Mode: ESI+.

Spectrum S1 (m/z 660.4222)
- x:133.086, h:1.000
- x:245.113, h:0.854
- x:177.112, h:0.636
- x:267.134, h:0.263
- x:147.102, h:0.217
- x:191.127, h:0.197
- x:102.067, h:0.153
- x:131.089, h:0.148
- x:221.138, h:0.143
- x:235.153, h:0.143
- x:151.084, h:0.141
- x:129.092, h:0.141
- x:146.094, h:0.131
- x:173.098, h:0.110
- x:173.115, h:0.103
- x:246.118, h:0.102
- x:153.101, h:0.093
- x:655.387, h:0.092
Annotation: Low-mass fragments fit 147.102 C7H15O3+, 129.092 C7H13O2+. It comes off at 413 s.

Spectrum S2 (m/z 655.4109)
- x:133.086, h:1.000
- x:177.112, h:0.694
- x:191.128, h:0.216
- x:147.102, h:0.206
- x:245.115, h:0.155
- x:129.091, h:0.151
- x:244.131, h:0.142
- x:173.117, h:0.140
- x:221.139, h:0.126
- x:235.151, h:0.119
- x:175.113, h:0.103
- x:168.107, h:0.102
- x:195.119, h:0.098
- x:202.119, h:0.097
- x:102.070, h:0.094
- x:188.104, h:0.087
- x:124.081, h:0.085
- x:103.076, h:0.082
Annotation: Low-mass fragments fit 147.102 C7H15O3+, 103.076 C5H11O2+. It comes off at 406 s.

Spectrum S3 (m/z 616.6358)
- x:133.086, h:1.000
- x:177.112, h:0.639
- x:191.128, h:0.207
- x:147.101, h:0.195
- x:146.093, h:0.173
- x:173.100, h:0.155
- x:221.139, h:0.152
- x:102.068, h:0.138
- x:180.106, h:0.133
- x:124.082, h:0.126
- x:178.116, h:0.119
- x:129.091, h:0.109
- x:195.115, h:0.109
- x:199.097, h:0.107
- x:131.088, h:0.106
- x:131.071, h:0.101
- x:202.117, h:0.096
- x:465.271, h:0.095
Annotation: Low-mass fragments fit 131.071 C6H11O3+. It comes off at 408 s.

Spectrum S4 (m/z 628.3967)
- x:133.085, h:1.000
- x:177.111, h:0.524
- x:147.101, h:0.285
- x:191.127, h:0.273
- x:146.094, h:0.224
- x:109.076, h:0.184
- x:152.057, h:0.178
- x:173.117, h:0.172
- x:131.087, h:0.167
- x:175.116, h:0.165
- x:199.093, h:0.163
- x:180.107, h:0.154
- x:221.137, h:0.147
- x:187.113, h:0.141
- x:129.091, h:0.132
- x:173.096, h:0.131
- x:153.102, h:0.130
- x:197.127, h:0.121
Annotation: Low-mass fragments fit 109.076 C6H9N2+. It comes off at 424 s.

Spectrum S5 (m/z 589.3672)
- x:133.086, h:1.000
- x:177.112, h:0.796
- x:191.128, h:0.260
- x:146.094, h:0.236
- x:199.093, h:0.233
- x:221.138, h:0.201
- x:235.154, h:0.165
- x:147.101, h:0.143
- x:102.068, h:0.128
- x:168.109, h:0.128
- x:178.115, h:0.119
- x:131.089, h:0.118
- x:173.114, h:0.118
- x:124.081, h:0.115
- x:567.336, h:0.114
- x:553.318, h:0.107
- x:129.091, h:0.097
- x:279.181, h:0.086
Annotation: No confident match or formula. It comes off at 408 s.

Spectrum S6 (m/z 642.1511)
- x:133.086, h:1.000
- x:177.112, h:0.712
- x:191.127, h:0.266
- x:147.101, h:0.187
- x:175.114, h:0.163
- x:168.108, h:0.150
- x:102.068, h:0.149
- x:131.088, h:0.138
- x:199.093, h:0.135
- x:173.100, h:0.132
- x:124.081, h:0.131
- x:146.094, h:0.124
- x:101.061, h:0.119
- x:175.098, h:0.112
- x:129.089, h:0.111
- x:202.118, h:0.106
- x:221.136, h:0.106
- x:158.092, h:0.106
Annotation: Low-mass fragments fit 101.061 C5H9O2+. It comes off at 415 s.

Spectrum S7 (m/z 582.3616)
- x:133.086, h:1.000
- x:177.112, h:0.636
- x:147.102, h:0.222, id:C7H15O3+
- x:186.124, h:0.218
- x:191.127, h:0.195, id:C9H19O4+
- x:221.137, h:0.172
- x:146.095, h:0.160
- x:124.081, h:0.156
- x:129.092, h:0.150, id:C7H13O2+
- x:131.087, h:0.097
- x:173.118, h:0.097, id:C9H17O3+
- x:178.117, h:0.096
- x:173.097, h:0.094
- x:103.075, h:0.094, id:C5H11O2+
- x:151.083, h:0.085
- x:158.092, h:0.074
- x:235.154, h:0.074, id:C11H23O5+
- x:199.092, h:0.072
Annotation: Ion formula probably C31H52NO9+. This scan alone may not settle the call. It comes off at 409 s.

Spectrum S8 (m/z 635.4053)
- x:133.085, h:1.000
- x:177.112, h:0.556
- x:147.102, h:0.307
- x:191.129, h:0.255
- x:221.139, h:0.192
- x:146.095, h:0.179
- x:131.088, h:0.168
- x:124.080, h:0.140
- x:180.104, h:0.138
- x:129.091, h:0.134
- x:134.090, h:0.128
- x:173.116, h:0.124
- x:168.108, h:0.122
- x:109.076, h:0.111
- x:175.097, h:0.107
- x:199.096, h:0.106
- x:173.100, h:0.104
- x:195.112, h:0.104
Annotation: Low-mass fragments fit 147.102 C7H15O3+, 109.076 C6H9N2+. It comes off at 425 s.

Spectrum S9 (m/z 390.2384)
- x:188.142, h:1.000, id:C13H18N+
- x:132.080, h:0.470, id:C9H10N+
- x:277.154, h:0.390, id:C15H21N2O3+
- x:231.149, h:0.275, id:C14H19N2O+
- x:245.163, h:0.197, id:C15H21N2O+
- x:174.126, h:0.118
- x:120.079, h:0.113
- x:189.145, h:0.088
- x:273.159, h:0.080, id:C16H21N2O2+
- x:278.158, h:0.064
- x:172.113, h:0.057, id:C12H14N+
- x:105.071, h:0.055, id:C8H9+
- x:129.070, h:0.050, id:C10H9+
- x:143.087, h:0.045
- x:119.074, h:0.044
- x:217.168, h:0.044
- x:202.104, h:0.039
- x:130.069, h:0.038
Annotation: Ion formula probably C21H32N3O4+. It comes off at 398 s.

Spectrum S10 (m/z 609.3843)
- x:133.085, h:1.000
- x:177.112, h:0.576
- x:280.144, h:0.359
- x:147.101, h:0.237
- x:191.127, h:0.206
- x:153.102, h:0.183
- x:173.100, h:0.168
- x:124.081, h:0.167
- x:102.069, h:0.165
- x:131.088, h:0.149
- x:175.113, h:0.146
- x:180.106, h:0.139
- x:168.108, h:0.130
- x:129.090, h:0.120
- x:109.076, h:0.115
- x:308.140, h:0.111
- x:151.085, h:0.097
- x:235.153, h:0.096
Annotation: Low-mass fragments fit 109.076 C6H9N2+. It comes off at 415 s.

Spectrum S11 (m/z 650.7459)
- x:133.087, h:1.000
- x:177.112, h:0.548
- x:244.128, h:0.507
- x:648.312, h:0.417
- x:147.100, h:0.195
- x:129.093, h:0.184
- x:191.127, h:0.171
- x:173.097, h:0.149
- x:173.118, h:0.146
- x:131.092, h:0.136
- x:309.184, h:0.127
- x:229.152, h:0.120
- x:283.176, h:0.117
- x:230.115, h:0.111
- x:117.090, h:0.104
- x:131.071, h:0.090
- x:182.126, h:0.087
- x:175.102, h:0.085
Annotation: Low-mass fragments fit 133.087 C6H13O3+. It comes off at 395 s.

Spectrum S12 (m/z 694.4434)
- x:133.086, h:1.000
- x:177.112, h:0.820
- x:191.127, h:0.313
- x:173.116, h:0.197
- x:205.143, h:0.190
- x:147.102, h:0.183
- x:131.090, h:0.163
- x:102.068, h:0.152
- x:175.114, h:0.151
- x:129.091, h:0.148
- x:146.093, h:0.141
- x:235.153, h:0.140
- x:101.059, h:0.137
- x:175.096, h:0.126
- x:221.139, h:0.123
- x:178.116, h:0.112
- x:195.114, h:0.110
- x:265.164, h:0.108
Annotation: Low-mass fragments fit 147.102 C7H15O3+. It comes off at 421 s.

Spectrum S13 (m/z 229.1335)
- x:214.110, h:1.000, id:C13H14N2O+•
- x:229.133, h:0.553, id:C14H17N2O+ (precursor)
- x:159.092, h:0.193, id:C10H11N2+
- x:213.102, h:0.191, id:C13H13N2O+
- x:215.113, h:0.143
- x:136.063, h:0.111, id:C7H8N2O+•
- x:185.107, h:0.089, id:C12H13N2+
- x:137.070, h:0.061
- x:132.079, h:0.054
- x:199.090, h:0.044
- x:151.087, h:0.041, id:C8H11N2O+ (*Cc1cnc(C(C)C)c(=O)[nH]1)
- x:173.106, h:0.040
- x:107.060, h:0.039
- x:201.140, h:0.034
- x:171.089, h:0.032
- x:186.113, h:0.026
- x:123.055, h:0.024
- x:130.065, h:0.022
Annotation: [M+H]+ of C14H16N2O, probably Aureusimine B, CC(C)c1ncc(Cc2ccccc2)[nH]c1=O. It comes off at 409 s.
Possible structures for C14H16N2O [M+H]+ (probability): Aureusimine B, CC(C)c1ncc(Cc2ccccc2)[nH]c1=O, p=71%; other, p=29%

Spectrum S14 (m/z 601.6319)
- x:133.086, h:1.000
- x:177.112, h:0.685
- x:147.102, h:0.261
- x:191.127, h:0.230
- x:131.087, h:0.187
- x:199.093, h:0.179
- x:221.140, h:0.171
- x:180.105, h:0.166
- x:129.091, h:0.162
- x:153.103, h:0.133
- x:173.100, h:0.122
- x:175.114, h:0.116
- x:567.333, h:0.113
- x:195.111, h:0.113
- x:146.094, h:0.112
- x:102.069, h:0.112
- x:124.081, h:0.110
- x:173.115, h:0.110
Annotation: Low-mass fragments fit 147.102 C7H15O3+. It comes off at 424 s.

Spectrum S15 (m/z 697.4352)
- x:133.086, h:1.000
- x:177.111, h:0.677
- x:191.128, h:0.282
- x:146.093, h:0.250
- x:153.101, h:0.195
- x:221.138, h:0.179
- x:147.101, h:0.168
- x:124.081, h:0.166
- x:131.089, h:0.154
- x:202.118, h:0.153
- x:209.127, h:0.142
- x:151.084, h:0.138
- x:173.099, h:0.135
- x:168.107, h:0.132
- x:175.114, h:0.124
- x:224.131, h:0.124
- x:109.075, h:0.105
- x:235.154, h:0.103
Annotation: Low-mass fragments fit 109.075 C6H9N2+. It comes off at 411 s.

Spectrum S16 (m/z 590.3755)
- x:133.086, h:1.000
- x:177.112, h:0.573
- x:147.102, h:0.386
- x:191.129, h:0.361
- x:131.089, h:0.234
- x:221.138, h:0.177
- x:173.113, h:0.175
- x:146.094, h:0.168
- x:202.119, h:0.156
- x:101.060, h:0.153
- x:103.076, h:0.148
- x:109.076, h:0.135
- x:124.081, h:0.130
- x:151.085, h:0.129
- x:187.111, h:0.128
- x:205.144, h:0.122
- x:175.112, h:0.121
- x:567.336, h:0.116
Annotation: Low-mass fragments fit 109.076 C6H9N2+, 103.076 C5H11O2+. It comes off at 425 s.

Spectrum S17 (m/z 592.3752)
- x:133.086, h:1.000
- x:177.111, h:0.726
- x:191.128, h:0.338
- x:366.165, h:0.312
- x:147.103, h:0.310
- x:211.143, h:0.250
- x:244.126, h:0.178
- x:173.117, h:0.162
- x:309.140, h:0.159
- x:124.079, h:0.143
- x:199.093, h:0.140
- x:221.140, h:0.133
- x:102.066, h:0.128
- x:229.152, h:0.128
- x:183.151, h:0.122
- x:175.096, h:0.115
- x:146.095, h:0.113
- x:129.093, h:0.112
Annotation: Low-mass fragments fit 102.066 C3H8N3O+. It comes off at 396 s.

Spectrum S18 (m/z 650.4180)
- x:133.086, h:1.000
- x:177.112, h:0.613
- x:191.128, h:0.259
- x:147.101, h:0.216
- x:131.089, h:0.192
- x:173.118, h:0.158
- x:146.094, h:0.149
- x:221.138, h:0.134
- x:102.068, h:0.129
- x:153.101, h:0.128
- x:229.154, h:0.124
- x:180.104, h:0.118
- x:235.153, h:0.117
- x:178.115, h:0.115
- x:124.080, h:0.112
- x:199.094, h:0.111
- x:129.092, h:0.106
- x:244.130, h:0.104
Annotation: No annotation. It comes off at 422 s.

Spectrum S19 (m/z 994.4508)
- x:376.184, h:1.000
- x:261.122, h:0.797
- x:619.268, h:0.462
- x:233.128, h:0.301, id:C13H17N2O2+
- x:359.118, h:0.273
- x:591.276, h:0.268
- x:506.192, h:0.252
- x:489.272, h:0.243
- x:994.442, h:0.242, id:C47H64N9O15+ (precursor)
- x:620.274, h:0.176
- x:377.186, h:0.163
- x:879.381, h:0.151, id:C43H55N6O14+
- x:574.252, h:0.134
- x:279.134, h:0.130
- x:478.195, h:0.109
- x:262.120, h:0.106
- x:504.244, h:0.088
- x:601.263, h:0.087
Annotation: Ion formula probably C47H64N9O15+. It comes off at 401 s.

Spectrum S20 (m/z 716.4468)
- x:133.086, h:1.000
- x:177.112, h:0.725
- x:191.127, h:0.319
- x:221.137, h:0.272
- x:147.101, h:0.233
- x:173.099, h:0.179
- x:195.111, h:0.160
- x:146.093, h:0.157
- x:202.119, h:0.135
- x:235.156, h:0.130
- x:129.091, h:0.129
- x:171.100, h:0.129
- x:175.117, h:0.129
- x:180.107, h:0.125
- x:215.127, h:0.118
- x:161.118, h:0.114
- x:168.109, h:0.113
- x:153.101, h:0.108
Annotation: Low-mass fragments fit 161.118 C8H17O3+, 129.091 C7H13O2+. It comes off at 419 s.

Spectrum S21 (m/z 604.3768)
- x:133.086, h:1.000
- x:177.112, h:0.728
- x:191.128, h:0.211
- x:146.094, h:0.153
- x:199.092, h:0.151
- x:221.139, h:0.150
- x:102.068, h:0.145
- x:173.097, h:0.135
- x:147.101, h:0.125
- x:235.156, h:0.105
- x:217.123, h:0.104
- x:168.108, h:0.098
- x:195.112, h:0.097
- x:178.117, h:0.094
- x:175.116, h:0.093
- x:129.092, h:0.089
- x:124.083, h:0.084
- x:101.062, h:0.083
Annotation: Low-mass fragments fit 129.092 C7H13O2+. It comes off at 409 s.

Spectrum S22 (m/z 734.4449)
- x:244.130, h:1.000
- x:295.202, h:0.503, id:C16H27N2O3+
- x:154.123, h:0.442, id:C9H16NO+
- x:182.118, h:0.346, id:C10H16NO2+
- x:491.322, h:0.224
- x:267.206, h:0.211, id:C15H27N2O2+
- x:133.087, h:0.198
- x:177.112, h:0.173
- x:440.248, h:0.153
- x:296.204, h:0.137
- x:245.131, h:0.125
- x:169.135, h:0.096, id:C9H17N2O+
- x:268.208, h:0.083
- x:229.156, h:0.077, id:C11H21N2O3+
- x:147.077, h:0.072, id:C5H11N2O3+
- x:463.326, h:0.063
- x:155.126, h:0.056
- x:492.327, h:0.056
Annotation: Ion C36H60N7O9+, likely [M+H]+ of C36H59N7O9; structure open. It comes off at 398 s.

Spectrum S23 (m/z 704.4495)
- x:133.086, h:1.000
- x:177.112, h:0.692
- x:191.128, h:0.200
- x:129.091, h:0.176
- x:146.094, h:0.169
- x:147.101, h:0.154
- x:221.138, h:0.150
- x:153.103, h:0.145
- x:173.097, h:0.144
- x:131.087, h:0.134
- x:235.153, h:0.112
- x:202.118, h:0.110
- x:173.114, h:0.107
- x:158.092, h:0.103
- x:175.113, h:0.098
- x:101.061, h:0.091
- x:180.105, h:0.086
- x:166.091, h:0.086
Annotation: Low-mass fragments fit 158.092 C6H12N3O2+, 153.103 C8H13N2O+. It comes off at 410 s.

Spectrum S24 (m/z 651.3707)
- x:244.129, h:1.000, id:C10H18N3O4+
- x:309.180, h:0.263
- x:147.076, h:0.168, id:C5H11N2O3+
- x:133.086, h:0.154
- x:245.132, h:0.136
- x:177.112, h:0.101
- x:227.102, h:0.058
- x:310.184, h:0.045
- x:146.094, h:0.036
- x:102.068, h:0.031
- x:191.127, h:0.031
- x:124.082, h:0.030
- x:129.090, h:0.029
- x:147.101, h:0.027
- x:131.090, h:0.025
- x:199.096, h:0.024
- x:151.086, h:0.024
- x:221.138, h:0.022
Annotation: Ion formula probably C31H51N6O9+. This ion alone may not settle the call. It comes off at 414 s.

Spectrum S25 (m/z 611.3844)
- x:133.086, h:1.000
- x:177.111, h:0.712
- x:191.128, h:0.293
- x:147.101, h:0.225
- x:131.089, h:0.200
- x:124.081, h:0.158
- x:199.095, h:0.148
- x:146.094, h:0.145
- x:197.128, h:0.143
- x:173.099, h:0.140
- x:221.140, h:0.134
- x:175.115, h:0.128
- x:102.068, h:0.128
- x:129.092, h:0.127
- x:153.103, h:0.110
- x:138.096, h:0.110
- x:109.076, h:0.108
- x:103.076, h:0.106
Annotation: Low-mass fragments fit 153.103 C8H13N2O+, 129.092 C7H13O2+, 109.076 C6H9N2+, 103.076 C5H11O2+. It comes off at 424 s.

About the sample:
Organism or sample type: Staphylococcus aureus
Instrument: maXis
Medium: BHI with XAD16
Extract: methanol-water (4:1)
Treatment: monoculture
Method: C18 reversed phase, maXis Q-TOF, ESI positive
Material: culture XAD16 extract
Setting: anaerobic
Strain: JE2
Study: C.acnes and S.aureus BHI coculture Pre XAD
